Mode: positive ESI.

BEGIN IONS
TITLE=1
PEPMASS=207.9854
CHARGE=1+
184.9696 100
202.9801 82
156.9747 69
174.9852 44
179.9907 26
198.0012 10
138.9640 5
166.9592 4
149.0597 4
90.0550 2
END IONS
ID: Reads as inorganic or metal-containing ion. It comes off at 0.3 min.

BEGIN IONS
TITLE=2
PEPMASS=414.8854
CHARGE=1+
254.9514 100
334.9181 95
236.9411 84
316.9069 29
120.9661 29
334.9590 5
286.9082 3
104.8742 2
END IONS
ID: Reads as inorganic or metal-containing ion. It comes off at 0.4 min.

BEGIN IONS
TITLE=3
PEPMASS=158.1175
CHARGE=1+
84.0809 100 C5H10N+
125.0025 22
158.1176 12 precursor
106.9919 12
97.0076 8
78.9972 3
84.9597 2
140.1071 2
111.9682 1
END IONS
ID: Likely formula C8H15NO2 ([M+H]+, ion C8H16NO2+). It comes off at 0.4 min.

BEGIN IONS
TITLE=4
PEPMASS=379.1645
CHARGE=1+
379.1645 100 precursor
146.1287 65 C6H16N3O+
129.1022 65 C6H13N2O+
134.0269 27 C4H8NO2S+
307.1431 9 C11H23N4O4S+
89.1074 9 C4H13N2+
362.1383 8 C14H24N3O6S+
273.1555 8 C11H21N4O4+
255.1451 7 C11H19N4O3+
237.1348 7 C11H17N4O2+
END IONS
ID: Likely formula C14H26N4O6S ([M+H]+, ion C14H27N4O6S+). Class: Carboxylic acids and derivatives. It comes off at 0.6 min.

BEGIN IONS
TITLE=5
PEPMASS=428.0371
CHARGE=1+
330.0598 100 C10H13N5O6P+
136.0618 38 C5H6N5+
312.0494 14
97.0285 8 C5H5O2+
232.0829 5 C10H10N5O2+
287.1042 3
176.9948 2
250.0938 2
204.0869 2
163.0616 1
END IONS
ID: Tentatively Adenosine 3',5'-diphosphate, Nc1ncnc2c1ncn2C1OC(COP(=O)(O)O)C(OP(=O)(O)O)C1O or a related isomer (C10H15N5O10P2, [M+H]+). It comes off at 0.6 min.
Ranked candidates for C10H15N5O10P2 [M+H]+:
  20% Adenosine 3',5'-diphosphate, Nc1ncnc2c1ncn2C1OC(COP(=O)(O)O)C(OP(=O)(O)O)C1O
  13% adenosine-2'-5'-diphosphate, Nc1ncnc2c1ncn2C1OC(COP(=O)(O)O)C(O)C1OP(=O)(O)O
  8% N=C1N=CN=C2C1=NCN2C1OC(COP(=O)(O)OP(=O)(O)O)C(O)C1O
  59% something else

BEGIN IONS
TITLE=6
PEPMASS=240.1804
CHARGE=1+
195.1226 100 C8H19O5+
89.0598 48 C4H9O2+
133.0858 31
107.0703 8 C4H11O3+ (piece *OCCOCCO)
177.1122 7 C8H17O4+
151.0965 5 C6H15O4+ (piece *OCCOCCOCCO)
193.9300 4
211.9411 4
86.0966 3
188.9244 2
END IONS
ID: [M+NH4]+ of C10H22O5, probably 3,6,9,12-Tetraoxatetradecan-1-ol, CCOCCOCCOCCOCCO. It comes off at 1.3 min.
Ranked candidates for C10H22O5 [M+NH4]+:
  72% 3,6,9,12-Tetraoxatetradecan-1-ol, CCOCCOCCOCCOCCO
  28% something else

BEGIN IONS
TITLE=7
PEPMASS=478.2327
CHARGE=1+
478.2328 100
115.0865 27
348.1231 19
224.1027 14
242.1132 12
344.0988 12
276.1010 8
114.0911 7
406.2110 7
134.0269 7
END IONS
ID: Small ions: 115.0865 C5H11N2O+. It comes off at 1.4 min.

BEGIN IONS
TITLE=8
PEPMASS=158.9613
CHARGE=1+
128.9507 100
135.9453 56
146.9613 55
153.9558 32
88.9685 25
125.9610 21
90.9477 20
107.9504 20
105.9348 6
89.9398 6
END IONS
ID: Reads as inorganic or metal-containing ion. It comes off at 1.5 min.

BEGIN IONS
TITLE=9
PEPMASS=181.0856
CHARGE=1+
181.0851 100 precursor
111.9683 55
153.0547 34 C8H9O3+
125.0234 33 C6H5O3+
123.0805 28 C8H11O+
123.0416 22
139.0754 14 C8H11O2+
129.9788 14
84.9597 10
139.9630 10
END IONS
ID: The ion is C10H13O3+. It comes off at 1.5 min.

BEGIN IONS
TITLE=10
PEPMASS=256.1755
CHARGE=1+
89.0598 100 C4H9O2+ (piece *CCOCCO)
239.1490 80 C10H23O6+
133.0859 70 C6H13O3+ (piece *CCOCCOCCO)
177.1119 10 C8H17O4+ (piece *CCOCCOCCOCCO)
232.9287 9
191.0225 7
151.0964 6 C6H15O4+ (piece *OCCOCCOCCO)
209.0338 5
250.9379 4
195.1228 4 C8H19O5+ (piece *OCCOCCOCCOCCO)
END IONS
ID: [M+NH4]+ of C10H22O6, probably pentaethylene glycol, OCCOCCOCCOCCOCCO. Class: Organooxygen compounds. It comes off at 2.2 min.
Ranked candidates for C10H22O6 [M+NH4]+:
  89% pentaethylene glycol, OCCOCCOCCOCCOCCO
  11% something else

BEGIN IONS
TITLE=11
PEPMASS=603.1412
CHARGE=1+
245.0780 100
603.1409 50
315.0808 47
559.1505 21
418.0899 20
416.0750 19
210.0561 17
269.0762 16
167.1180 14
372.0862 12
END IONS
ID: Losses from the precursor: CO2 to 559.1505. Small ions: 167.1180 C9H15N2O+. It comes off at 2.5 min.

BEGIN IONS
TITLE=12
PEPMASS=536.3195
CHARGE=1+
332.2080 100
223.1555 63 C11H19N4O+
350.2185 57 C17H28N5O3+
110.0712 57 C5H8N3+
251.1501 45
187.1077 19 C8H15N2O3+
536.3142 16 precursor
178.1335 16 C10H16N3+
227.1142 15 C9H15N4O3+
286.1765 8
END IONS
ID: Best ion formula, uncertain: C25H42N7O6+. It comes off at 2.7 min.
Ranked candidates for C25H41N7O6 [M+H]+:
  7% CC(C)CC(N)C(=O)NC(Cc1cnc[nH]1)C(=O)NC(C(=O)NC(C)C(=O)N1CCCC1C(=O)O)C(C)C (in silico)
  3% CC(C)CC(NC(=O)C(N)Cc1cnc[nH]1)C(=O)NCC(=O)NC(CC(C)C)C(=O)N1CCCC1C(=O)O
  90% something else

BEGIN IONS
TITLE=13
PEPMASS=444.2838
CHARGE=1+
242.1500 100 C11H20N3O3+
86.0965 86 C5H12N+
143.0815 51 C6H11N2O2+
197.1284 49 C10H17N2O2+
203.1395 48 C9H19N2O3+
256.1659 43 C12H22N3O3+
185.1648 31 C10H21N2O+
129.1020 31 C6H13N2O+
157.0973 28 C7H13N2O2+
115.0868 23 C5H11N2O+
END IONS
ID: Likely formula C20H37N5O6 ([M+H]+, ion C20H38N5O6+). This scan alone may not settle the call. It comes off at 3.0 min.

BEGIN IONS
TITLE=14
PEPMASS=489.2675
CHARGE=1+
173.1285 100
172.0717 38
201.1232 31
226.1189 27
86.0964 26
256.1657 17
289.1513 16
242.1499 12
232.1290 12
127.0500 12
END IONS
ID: Small ions: 173.1285 C8H17N2O2+, 172.0717 C6H10N3O3+, 127.0500 C5H7N2O2+, 86.0964 C5H12N+. Possible markers: 86.0964 (leucine or isoleucine immonium). It comes off at 3.0 min.

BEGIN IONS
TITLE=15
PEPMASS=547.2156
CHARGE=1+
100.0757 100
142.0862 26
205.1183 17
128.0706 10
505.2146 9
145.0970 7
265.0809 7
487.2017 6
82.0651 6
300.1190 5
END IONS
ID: Small ions: 145.0970 C6H13N2O2+, 142.0862 C7H12NO2+, 128.0706 C6H10NO2+, 100.0757 C5H10NO+, 82.0651 C5H8N+. It comes off at 3.1 min.

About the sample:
Organism: Escherichia coli
Acquired on: Q Exactive
Preparation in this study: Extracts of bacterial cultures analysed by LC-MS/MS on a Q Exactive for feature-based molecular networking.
Sample metadata: strain: Nissle
Title: LC-MS viewer Example Data E. coli Nissel
